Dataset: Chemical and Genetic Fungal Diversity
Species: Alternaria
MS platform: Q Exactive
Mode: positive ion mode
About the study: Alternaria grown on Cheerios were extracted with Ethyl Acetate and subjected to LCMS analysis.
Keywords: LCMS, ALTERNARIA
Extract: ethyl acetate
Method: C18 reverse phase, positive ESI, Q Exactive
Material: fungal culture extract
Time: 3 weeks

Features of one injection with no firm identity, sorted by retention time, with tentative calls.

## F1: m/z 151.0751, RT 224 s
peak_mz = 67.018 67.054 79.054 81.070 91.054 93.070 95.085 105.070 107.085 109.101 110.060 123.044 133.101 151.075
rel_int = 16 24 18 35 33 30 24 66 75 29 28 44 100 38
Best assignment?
Ion formula C9H11O2+; adduct and structure open.
Peak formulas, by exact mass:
  151.075 precursor
  123.044 C7H7O2+
  107.085 C8H11+
  105.070 C8H9+
  95.085 C7H11+
  93.070 C7H9+
  91.054 C7H7+
  81.070 C6H9+
  79.054 C6H7+
  67.054 C5H7+
  67.018 C4H3O+

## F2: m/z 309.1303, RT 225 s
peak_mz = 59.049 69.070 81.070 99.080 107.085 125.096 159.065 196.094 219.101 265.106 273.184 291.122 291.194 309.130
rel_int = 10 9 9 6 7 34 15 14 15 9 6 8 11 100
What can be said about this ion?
Ion formula probably C14H22NaO6+. This ion alone may not settle the call.
Peak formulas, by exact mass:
  309.130 precursor
  219.101 C13H15O3+
  159.065 C7H11O4+
  125.096 C8H13O+
  107.085 C8H11+
  99.080 C6H11O+
  81.070 C6H9+
  69.070 C5H9+
  59.049 C3H7O+

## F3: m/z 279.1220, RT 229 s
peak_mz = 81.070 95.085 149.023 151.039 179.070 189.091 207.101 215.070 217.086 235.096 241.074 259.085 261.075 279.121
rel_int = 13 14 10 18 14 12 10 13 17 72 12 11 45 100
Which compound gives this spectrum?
Likely formula C15H18O5 ([M+H]+, ion C15H19O5+).
Peak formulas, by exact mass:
  279.121 precursor
  235.096 C13H15O4+
  217.086 C13H13O3+
  215.070 C13H11O3+
  207.101 C12H15O3+
  189.091 C12H13O2+
  179.070 C10H11O3+
  151.039 C8H7O3+
  149.023 C8H5O3+
  95.085 C7H11+
  81.070 C6H9+

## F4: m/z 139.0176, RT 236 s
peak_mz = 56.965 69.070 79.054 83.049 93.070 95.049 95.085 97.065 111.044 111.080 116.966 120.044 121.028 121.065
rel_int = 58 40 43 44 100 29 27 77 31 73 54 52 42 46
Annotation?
Probably not a sample metabolite as such: calcium adduct ion, CaC4H7N2O+. This scan alone may not settle the call.

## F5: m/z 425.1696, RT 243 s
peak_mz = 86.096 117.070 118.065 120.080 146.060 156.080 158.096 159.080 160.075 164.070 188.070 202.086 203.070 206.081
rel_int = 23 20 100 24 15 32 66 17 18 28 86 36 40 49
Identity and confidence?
Likely formula C23H24N2O6 ([M+H]+, ion C23H25N2O6+). Likely class: Carboxylic acids and derivatives.
Peak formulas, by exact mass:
  206.081 C11H12NO3+
  203.070 C12H11O3+
  202.086 C12H12NO2+
  188.070 C11H10NO2+
  164.070 C9H10NO2+
  160.075 C10H10NO+
  159.080 C11H11O+
  158.096 C11H12N+
  156.080 C11H10N+
  146.060 C9H8NO+
  120.080 C8H10N+
  118.065 C8H8N+
  117.070 C9H9+
  86.096 C5H12N+

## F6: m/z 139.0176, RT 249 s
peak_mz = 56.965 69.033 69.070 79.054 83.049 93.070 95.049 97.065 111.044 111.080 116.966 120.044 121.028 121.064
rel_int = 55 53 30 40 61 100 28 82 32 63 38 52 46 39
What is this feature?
Probably not a sample metabolite as such: calcium adduct ion, CaC4H7N2O+. This scan alone may not settle the call.

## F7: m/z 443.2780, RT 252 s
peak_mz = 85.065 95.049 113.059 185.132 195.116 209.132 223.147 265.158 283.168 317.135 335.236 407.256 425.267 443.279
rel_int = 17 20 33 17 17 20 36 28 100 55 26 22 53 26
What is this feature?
Ion formula probably C27H39O5+.
Peak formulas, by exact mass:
  443.279 precursor
  425.267 C27H37O4+
  407.256 C27H35O3+
  335.236 C24H31O+
  283.168 C19H23O2+
  265.158 C19H21O+
  223.147 C17H19+
  209.132 C16H17+
  195.116 C15H15+
  185.132 C14H17+
  113.059 C6H9O2+
  95.049 C6H7O+
  85.065 C5H9O+

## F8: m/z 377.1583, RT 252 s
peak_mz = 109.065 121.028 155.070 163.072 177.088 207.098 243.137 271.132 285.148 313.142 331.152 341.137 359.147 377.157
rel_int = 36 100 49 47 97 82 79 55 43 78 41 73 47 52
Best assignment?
Likely formula C20H24O7 ([M+H]+, ion C20H25O7+).
Peak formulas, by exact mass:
  377.157 precursor
  359.147 C20H23O6+
  341.137 C20H21O5+
  331.152 C19H23O5+
  313.142 C19H21O4+
  285.148 C18H21O3+
  271.132 C17H19O3+
  243.137 C16H19O2+
  155.070 C8H11O3+
  121.028 C7H5O2+
  109.065 C7H9O+

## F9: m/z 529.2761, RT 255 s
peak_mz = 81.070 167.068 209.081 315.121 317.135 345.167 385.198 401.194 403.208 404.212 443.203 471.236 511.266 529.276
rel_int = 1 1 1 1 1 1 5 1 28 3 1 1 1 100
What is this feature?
Ion formula probably C28H42NaO8+.
Peak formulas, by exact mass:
  529.276 precursor
  403.208 C21H32NaO6+
  385.198 C21H30NaO5+
  317.135 C16H22NaO5+

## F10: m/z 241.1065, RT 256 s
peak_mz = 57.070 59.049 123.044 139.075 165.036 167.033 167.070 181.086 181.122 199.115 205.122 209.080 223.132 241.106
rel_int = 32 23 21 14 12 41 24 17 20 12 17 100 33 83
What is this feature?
Likely formula C12H16O5 ([M+H]+, ion C12H17O5+).
Peak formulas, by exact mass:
  241.106 precursor
  209.080 C11H13O4+
  181.086 C10H13O3+
  167.070 C9H11O3+
  167.033 C8H7O4+
  139.075 C8H11O2+
  123.044 C7H7O2+
  59.049 C3H7O+
  57.070 C4H9+
Possible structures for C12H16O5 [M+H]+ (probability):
  Pyrenocine E, COc1cc(=O)oc(C)c1C(=O)CC(C)OC (5%)
  5-methoxycochlione B, COC1C2=C(OC(C)(C)CC2=O)C2OC2C1O (5%)
  something else (90%)

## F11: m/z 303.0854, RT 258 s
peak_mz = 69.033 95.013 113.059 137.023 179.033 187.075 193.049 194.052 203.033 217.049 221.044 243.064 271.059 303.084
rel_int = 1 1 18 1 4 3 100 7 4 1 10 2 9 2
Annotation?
Tentatively COC(=O)c1cc(C)cc(O)c1C(=O)c1c(O)cccc1O (C16H14O6, [M+H]+).
Peak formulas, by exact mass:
  303.084 precursor
  271.059 C15H11O5+
  221.044 C11H9O5+
  193.049 C10H9O4+
  113.059 C6H9O2+
Possible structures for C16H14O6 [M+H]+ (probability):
  COC(=O)c1cc(C)cc(O)c1C(=O)c1c(O)cccc1O (64%)
  COC(=O)c1c(C(=O)c2c(O)cccc2O)ccc(C)c1O (in silico) (4%)
  something else (32%)

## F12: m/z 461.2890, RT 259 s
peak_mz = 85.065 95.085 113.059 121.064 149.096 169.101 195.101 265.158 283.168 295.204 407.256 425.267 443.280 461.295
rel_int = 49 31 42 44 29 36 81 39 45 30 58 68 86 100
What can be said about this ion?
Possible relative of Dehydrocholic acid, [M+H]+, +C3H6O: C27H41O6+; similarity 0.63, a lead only. Tentative formulas, best first: C27H41O6+ 0.90. If C27H41O6+: fragments: 443.280 C27H39O5+, 425.267 C27H37O4+, 407.256 C27H35O3+, 295.204 C21H27O+, 283.168 C19H23O2+, 195.101 C11H15O3+, 169.101 C13H13+, 149.096 C10H13O+, 121.064 C8H9O+, 113.059 C6H9O2+, 95.085 C7H11+, 85.065 C5H9O+. Mass differences fit H2O to 443.280, 2 H2O to 425.267.

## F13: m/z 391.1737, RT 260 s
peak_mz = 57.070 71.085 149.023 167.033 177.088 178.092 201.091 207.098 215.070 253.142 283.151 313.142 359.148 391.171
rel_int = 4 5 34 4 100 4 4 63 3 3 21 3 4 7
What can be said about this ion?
Ion formula probably C17H28KN4O4+. This scan alone may not settle the call.

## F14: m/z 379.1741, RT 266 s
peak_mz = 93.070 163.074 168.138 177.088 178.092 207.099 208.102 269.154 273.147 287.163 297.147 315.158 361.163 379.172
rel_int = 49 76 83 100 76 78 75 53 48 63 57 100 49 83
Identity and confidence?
Mass differences fit H2O to 361.163, CH2O2 + H2O to 315.158. Fragments with one fitting formula: 168.138 C10H18NO+, 93.070 C7H9+.

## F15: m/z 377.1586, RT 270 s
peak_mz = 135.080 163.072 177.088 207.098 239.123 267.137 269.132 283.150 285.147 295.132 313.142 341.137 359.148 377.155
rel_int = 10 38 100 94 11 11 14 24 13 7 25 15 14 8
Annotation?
Ion formula C20H25O7+; adduct and structure open. This scan alone may not settle the call. Much of the strong signal is not assigned to this ion.

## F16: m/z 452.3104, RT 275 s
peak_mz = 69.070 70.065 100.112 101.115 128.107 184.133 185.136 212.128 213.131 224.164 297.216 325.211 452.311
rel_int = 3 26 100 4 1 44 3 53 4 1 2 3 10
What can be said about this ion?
Ion formula probably C24H42N3O5+.
Peak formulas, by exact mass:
  452.311 precursor
  212.128 C11H18NO3+
  184.133 C10H18NO2+
  100.112 C6H14N+
  70.065 C4H8N+

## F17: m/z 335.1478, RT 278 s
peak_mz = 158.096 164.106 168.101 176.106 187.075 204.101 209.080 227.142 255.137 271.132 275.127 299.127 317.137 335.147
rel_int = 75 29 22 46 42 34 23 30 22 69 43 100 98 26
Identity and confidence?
Likely formula C18H22O6 ([M+H]+, ion C18H23O6+).
Peak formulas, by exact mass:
  335.147 precursor
  317.137 C18H21O5+
  299.127 C18H19O4+
  275.127 C16H19O4+
  271.132 C17H19O3+
  255.137 C17H19O2+
  227.142 C16H19O+
  209.080 C11H13O4+
  187.075 C12H11O2+

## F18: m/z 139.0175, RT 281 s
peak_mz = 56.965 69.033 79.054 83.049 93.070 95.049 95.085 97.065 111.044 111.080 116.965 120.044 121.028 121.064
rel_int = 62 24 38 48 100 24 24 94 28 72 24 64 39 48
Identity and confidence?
Probably not a sample metabolite as such: calcium adduct ion, CaC4H7N2O+. This scan alone may not settle the call.

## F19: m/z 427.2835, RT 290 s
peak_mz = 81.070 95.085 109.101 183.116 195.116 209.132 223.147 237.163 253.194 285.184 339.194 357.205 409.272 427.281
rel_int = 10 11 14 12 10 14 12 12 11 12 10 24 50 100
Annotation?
Ion formula C27H39O4+; adduct and structure open. This scan alone may not settle the call.
Peak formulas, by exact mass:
  427.281 precursor
  409.272 C27H37O3+
  357.205 C22H29O4+
  339.194 C22H27O3+
  285.184 C19H25O2+
  253.194 C19H25+
  237.163 C18H21+
  223.147 C17H19+
  209.132 C16H17+
  195.116 C15H15+
  183.116 C14H15+
  109.101 C8H13+
  95.085 C7H11+
  81.070 C6H9+

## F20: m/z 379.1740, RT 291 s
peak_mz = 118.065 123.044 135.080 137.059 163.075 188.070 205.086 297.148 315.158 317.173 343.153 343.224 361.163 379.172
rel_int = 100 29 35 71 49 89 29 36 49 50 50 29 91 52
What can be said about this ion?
Likely formula C20H26O7 ([M+H]+, ion C20H27O7+).
Peak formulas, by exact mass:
  379.172 precursor
  361.163 C20H25O6+
  343.153 C20H23O5+
  317.173 C19H25O4+
  315.158 C19H23O4+
  297.148 C19H21O3+
  205.086 C12H13O3+
  163.075 C10H11O2+
  137.059 C8H9O2+
  135.080 C9H11O+
  123.044 C7H7O2+

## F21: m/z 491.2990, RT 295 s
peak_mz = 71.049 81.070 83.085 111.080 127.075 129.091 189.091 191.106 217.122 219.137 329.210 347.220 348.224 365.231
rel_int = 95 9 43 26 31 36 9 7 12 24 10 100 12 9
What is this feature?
Ion formula probably C28H43O7+.
Peak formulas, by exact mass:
  365.231 C21H33O5+
  347.220 C21H31O4+
  329.210 C21H29O3+
  219.137 C14H19O2+
  217.122 C14H17O2+
  191.106 C12H15O2+
  189.091 C12H13O2+
  129.091 C7H13O2+
  127.075 C7H11O2+
  111.080 C7H11O+
  83.085 C6H11+
  81.070 C6H9+
  71.049 C4H7O+

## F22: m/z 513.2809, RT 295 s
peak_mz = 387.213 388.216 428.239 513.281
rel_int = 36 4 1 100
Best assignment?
Ion formula probably C28H42NaO7+.
Peak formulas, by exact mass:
  513.281 precursor
  387.213 C21H32NaO5+

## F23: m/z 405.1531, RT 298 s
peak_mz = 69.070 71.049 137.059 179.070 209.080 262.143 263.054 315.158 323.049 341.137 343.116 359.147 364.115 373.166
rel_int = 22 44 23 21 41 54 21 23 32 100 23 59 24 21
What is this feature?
Mass differences fit CH2O2 to 359.147, CH2O2 + H2O to 341.137. Fragments with one fitting formula: 71.049 C4H7O+, 69.070 C5H9+.

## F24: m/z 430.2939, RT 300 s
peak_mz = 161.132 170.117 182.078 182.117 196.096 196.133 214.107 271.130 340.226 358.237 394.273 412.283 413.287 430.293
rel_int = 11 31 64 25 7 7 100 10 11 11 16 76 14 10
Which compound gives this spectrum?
Likely CCC(C)c1c(O)c(C(=O)C2C3C(C)CC(C)CC3C=CC2C2(C)OC2C)c(O)n1C (C26H39NO4, [M+H]+).
Peak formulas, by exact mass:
  430.293 precursor
  412.283 C26H38NO3+
  394.273 C26H36NO2+
  358.237 C22H32NO3+ (*C1C=CC2CC(C)CC(C)C2C1C(=O)c1c(O)c(C(C)CC)n(C)c1O)
  340.226 C22H30NO2+
  214.107 C10H16NO4+
  196.133 C11H18NO2+
  196.096 C10H14NO3+ (*C(=O)c1c(O)c(C(C)CC)n(C)c1O)
  182.117 C10H16NO2+
  170.117 C9H16NO2+ (*c1c(O)c(C(C)CC)n(C)c1O)
  161.132 C12H17+
Possible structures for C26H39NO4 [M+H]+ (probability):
  CCC(C)c1c(O)c(C(=O)C2C3C(C)CC(C)CC3C=CC2C2(C)OC2C)c(O)n1C (73%)
  C=C(C(C)O)C1C=CC2CC(C)CC(C)C2C1C(O)=C1C(=O)C(C(C)CC)N(C)C1=O (8%)
  CC1=CC2CC(C)CC(C)C2C(C(=O)C2=C(O)C(C(C)C)N(C)C2=O)C1C1(C)OC1C (3%)
  something else (16%)

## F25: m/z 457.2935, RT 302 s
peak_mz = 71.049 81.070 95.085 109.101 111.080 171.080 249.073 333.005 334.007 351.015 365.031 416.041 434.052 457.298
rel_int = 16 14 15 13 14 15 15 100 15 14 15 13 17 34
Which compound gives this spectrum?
Ion formula probably C28H41O5+. Much of the strong signal is not assigned to this ion.

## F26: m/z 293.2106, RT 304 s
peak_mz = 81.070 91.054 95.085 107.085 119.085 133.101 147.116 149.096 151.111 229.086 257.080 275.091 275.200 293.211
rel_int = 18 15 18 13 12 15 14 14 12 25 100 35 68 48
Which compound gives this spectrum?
Ion formula C18H29O3+; adduct and structure open.
Peak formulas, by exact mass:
  293.211 precursor
  275.200 C18H27O2+
  151.111 C10H15O+
  149.096 C10H13O+
  147.116 C11H15+
  133.101 C10H13+
  119.085 C9H11+
  107.085 C8H11+
  95.085 C7H11+
  91.054 C7H7+
  81.070 C6H9+

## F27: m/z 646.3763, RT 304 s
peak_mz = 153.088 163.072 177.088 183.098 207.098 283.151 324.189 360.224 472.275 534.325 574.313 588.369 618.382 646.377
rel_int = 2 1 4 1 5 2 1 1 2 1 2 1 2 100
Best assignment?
Ion formula probably C31H53N5NaO8+.
Peak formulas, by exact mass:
  646.377 precursor
  618.382 C30H53N5NaO7+
  588.369 C29H51N5NaO6+
  324.189 C14H27N3NaO4+
  283.151 C13H24NaO5+
  207.098 C10H16NaO3+
  183.098 C8H16NaO3+
  177.088 C9H14NaO2+
  163.072 C8H12NaO2+
  153.088 C7H14NaO2+

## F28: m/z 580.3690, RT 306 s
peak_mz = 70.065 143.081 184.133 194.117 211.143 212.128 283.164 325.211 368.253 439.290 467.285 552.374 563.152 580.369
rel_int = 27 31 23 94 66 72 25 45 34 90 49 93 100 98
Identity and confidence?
Likely formula C29H49N5O7 ([M+H]+, ion C29H50N5O7+). Likely class: Peptidomimetics.
Peak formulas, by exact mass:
  580.369 precursor
  552.374 C28H50N5O6+
  467.285 C23H39N4O6+
  439.290 C22H39N4O5+
  368.253 C19H34N3O4+
  325.211 C17H29N2O4+
  283.164 C14H23N2O4+
  212.128 C11H18NO3+
  211.143 C11H19N2O2+
  194.117 C11H16NO2+
  184.133 C10H18NO2+
  143.081 C6H11N2O2+
  70.065 C4H8N+

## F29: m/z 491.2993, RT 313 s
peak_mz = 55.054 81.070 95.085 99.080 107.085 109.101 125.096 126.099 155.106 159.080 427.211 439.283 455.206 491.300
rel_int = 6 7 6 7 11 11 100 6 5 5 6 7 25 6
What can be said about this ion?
Ion formula probably C28H43O7+.
Peak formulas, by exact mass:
  491.300 precursor
  159.080 C11H11O+
  155.106 C9H15O2+
  125.096 C8H13O+
  109.101 C8H13+
  107.085 C8H11+
  99.080 C6H11O+
  95.085 C7H11+
  81.070 C6H9+
  55.054 C4H7+
